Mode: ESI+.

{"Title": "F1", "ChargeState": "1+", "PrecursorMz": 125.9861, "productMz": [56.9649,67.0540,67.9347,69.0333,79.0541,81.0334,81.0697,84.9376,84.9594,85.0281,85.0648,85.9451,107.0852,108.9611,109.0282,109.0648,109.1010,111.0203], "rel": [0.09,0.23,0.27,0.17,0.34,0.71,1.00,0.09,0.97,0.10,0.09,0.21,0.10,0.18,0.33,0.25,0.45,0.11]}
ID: Likely calcium adduct ion: CaC3H4NO2+. This scan alone may not settle the call. RT = 432 s

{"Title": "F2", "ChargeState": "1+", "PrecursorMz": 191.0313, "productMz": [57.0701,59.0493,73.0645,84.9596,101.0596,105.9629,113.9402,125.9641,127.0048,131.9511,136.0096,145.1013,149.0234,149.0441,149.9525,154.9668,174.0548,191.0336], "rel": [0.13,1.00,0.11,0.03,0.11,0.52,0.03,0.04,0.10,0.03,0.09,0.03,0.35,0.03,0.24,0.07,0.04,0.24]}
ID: Ion formula probably C8H8NaO4+. Another ion of the same compound would help confirm this. RT = 433 s

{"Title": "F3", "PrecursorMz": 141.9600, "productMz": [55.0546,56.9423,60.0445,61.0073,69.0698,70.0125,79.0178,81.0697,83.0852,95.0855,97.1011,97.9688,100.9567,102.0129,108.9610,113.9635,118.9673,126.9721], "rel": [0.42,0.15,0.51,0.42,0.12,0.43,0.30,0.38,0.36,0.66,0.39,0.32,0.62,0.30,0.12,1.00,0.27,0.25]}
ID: Likely iron adduct ion: FeC3H4NO2+. This scan alone may not settle the call. RT = 431 s

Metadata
Organisms in the study include: Bacteria, Fungi
Instrument: Q Exactive Plus
Sample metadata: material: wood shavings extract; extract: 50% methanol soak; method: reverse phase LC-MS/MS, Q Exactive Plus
Title: Chemical composition of material extractives influences microbial growth and dynamics on wetted wood materials
